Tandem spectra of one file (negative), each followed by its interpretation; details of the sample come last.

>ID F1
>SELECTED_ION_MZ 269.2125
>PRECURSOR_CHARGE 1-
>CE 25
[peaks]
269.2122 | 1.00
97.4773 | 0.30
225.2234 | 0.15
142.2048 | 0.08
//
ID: Tentative composition C16H29O3-. A better scan would help confirm this. Retention 943 s.

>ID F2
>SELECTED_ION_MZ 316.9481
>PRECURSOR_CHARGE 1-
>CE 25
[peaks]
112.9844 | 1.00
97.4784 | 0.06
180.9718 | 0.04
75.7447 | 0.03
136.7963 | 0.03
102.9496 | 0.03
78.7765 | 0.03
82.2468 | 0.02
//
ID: Reads as inorganic or metal-containing ion. A better scan would help confirm this. Retention 936 s.

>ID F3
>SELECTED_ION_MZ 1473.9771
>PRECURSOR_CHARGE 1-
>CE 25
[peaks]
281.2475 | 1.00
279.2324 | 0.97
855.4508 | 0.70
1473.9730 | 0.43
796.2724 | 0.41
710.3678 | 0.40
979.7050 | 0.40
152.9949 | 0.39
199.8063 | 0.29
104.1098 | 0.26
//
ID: Tentative composition C81H144NaO17P2-. This ion alone may not settle the call. Retention 932 s.

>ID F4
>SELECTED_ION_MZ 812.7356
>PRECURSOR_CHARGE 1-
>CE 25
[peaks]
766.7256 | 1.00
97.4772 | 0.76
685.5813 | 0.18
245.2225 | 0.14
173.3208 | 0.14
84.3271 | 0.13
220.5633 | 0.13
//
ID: Composition C49H98NO7-; not identified further. Much of the strong signal is not assigned to this ion. Retention 931 s.

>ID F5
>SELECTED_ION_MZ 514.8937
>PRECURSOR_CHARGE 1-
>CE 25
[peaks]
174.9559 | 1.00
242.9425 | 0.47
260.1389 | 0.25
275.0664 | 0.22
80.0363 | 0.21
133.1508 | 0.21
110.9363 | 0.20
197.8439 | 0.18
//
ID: Reads as inorganic or metal-containing ion. A better scan would help confirm this. Retention 940 s.

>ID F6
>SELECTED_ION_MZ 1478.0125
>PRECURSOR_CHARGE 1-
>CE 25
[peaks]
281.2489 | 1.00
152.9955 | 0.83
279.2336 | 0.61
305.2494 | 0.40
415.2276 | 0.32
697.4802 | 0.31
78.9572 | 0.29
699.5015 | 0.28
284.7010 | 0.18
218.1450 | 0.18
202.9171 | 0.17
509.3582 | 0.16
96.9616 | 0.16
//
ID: Tentative composition C83H147O17P2-. A better scan would help confirm this. Retention 939 s.
Peaks: m/z 152.9955 C3H6O5P- | m/z 279.2336 C18H31O2- | m/z 281.2489 C18H33O2- | m/z 305.2494 C20H33O2- | m/z 415.2276 C28H31O3-

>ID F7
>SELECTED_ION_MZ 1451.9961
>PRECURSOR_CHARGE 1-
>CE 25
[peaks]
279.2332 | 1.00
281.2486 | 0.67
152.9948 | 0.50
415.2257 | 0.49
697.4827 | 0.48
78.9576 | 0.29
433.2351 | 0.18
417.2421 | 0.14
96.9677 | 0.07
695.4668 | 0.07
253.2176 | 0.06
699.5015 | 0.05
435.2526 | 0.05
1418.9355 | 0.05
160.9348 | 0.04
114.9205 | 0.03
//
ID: Tentative composition C81H145O17P2-. Retention 933 s.
Peaks: m/z 253.2176 C16H29O2- | m/z 279.2332 C18H31O2- | m/z 281.2486 C18H33O2- | m/z 415.2257 C21H36O6P- | m/z 417.2421 C21H38O6P- | m/z 433.2351 C21H38O7P- | m/z 435.2526 C21H40O7P-

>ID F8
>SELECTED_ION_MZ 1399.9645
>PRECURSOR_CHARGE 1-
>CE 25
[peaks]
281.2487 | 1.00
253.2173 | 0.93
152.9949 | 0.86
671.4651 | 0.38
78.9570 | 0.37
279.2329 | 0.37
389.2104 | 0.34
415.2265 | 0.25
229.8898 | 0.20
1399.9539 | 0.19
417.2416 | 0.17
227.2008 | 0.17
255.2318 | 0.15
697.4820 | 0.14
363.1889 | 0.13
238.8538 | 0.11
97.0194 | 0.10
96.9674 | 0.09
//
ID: Tentative composition C77H141O17P2-. A better scan would help confirm this. Retention 933 s.
Peaks: m/z 152.9949 C3H6O5P- | m/z 227.2008 C14H27O2- | m/z 253.2173 C16H29O2- | m/z 279.2329 C18H31O2- | m/z 281.2487 C18H33O2- | m/z 389.2104 C19H34O6P- | m/z 415.2265 C21H36O6P- | m/z 417.2416 C21H38O6P- | m/z 1399.9539 C77H141O17P2- (precursor)

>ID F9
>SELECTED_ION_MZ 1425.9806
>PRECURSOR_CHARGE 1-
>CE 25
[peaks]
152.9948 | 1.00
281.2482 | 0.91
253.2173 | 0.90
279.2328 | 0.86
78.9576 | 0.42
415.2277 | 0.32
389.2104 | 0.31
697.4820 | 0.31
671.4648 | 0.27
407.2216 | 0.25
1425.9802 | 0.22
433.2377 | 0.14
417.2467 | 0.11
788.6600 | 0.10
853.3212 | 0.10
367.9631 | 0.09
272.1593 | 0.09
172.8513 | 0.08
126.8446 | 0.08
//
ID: Tentative composition C79H143O17P2-. Class: Glycerophospholipids. Retention 928 s.
Peaks: m/z 152.9948 C3H6O5P- | m/z 253.2173 C16H29O2- | m/z 279.2328 C18H31O2- | m/z 281.2482 C18H33O2- | m/z 389.2104 C19H34O6P- | m/z 407.2216 C26H31O4- | m/z 415.2277 C28H31O3- | m/z 433.2377 C28H33O4- | m/z 1425.9802 C79H143O17P2- (precursor)

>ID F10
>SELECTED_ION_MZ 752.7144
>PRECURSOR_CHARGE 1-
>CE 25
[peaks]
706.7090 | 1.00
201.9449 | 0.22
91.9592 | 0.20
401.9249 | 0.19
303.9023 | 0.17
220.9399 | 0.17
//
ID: Tentative composition C47H94NO5-. Class: Sphingolipids. Retention 941 s.
Peaks: m/z 706.7090 C46H92NO3- loss of CH2O2

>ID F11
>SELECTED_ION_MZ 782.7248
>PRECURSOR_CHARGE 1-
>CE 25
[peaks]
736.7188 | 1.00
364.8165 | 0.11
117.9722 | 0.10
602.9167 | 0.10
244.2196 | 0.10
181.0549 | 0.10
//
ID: Tentative composition C48H96NO6-. Class: Sphingolipids. Retention 928 s.
Peaks: m/z 736.7188 C47H94NO4- loss of CH2O2

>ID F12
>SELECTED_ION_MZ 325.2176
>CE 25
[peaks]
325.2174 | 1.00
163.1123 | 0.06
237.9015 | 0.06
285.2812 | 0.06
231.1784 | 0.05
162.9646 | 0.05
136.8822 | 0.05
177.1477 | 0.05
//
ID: Composition C22H29O2-; not identified further. A better scan would help confirm this. Retention 941 s.

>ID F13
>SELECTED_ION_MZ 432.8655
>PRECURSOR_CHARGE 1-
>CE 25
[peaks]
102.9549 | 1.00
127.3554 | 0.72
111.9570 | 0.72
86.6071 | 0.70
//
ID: Reads as inorganic or metal-containing ion. A better scan would help confirm this. Retention 940 s.

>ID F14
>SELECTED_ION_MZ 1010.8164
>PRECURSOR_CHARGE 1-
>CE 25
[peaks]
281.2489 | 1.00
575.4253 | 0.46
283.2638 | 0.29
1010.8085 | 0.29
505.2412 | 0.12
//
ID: Likely formula C59H114NO9P ([M-H]-, ion C59H113NO9P-). Retention 935 s.
Peaks: m/z 281.2489 C18H33O2- | m/z 283.2638 C18H35O2- | m/z 1010.8085 C59H113NO9P- (precursor)
Candidates for C59H114NO9P [M-H]-, with the chance of each: CCCCCCCCCCCC=CCCCCC(=O)OC(COC(=O)CCCCCCCCCCCCCCCCCCCCCCCCCCCCC)COP(=O)(O)OCCNC(=O)CCCCC 0.06 | CCCCCCC=CCCCCCCCCCC(=O)OC(COC(=O)CCCCCCCCCCCCCCCCCCCCCCCCCCCCC)COP(=O)(O)OCCNC(=O)CCCCC 0.04 | not listed 0.90

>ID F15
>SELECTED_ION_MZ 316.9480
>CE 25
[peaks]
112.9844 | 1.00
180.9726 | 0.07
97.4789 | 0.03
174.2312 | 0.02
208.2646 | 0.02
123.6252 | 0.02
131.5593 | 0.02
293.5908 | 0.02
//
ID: Reads as inorganic or metal-containing ion. A better scan would help confirm this. Retention 929 s.

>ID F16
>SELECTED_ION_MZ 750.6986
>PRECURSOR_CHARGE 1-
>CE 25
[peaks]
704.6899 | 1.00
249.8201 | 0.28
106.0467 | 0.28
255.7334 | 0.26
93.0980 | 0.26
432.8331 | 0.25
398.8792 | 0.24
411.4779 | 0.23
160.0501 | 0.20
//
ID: Tentative composition C47H92NO5-. Much of the strong signal is not assigned to this ion. Retention 933 s.

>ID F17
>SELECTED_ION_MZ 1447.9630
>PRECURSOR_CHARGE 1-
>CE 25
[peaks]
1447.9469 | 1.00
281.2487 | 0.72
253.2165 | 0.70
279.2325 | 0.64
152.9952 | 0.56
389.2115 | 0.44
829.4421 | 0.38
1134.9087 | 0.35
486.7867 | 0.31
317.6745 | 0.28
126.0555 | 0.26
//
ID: Tentative composition C79H142NaO17P2-. This ion alone may not settle the call. Retention 930 s.
Peaks: m/z 253.2165 C16H29O2- | m/z 279.2325 C18H31O2- | m/z 281.2487 C18H33O2- | m/z 389.2115 C26H29O3- | m/z 1447.9469 C79H142NaO17P2- (precursor)

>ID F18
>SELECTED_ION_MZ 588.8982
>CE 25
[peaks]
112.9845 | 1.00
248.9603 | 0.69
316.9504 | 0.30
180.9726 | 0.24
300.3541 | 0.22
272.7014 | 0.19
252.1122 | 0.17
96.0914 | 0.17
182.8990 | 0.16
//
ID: Reads as inorganic or metal-containing ion. Retention 941 s.

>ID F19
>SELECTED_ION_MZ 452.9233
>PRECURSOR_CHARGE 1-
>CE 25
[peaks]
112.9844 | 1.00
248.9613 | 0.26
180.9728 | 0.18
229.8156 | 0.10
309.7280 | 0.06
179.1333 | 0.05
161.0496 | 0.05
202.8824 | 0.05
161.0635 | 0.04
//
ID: Reads as inorganic or metal-containing ion. Retention 928 s.

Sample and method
Mass spectrometer: Thermo Q Exactive Orbitrap
Study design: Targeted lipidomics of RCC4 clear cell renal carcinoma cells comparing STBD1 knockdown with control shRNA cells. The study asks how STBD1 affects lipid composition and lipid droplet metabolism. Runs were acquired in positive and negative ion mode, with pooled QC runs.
This injection: run type: pooled QC; method: negative ion mode; material: Renal cancer cells (RCC4); sample source: Renal cancer cells (RCC4) Factor Value[Ion
Study: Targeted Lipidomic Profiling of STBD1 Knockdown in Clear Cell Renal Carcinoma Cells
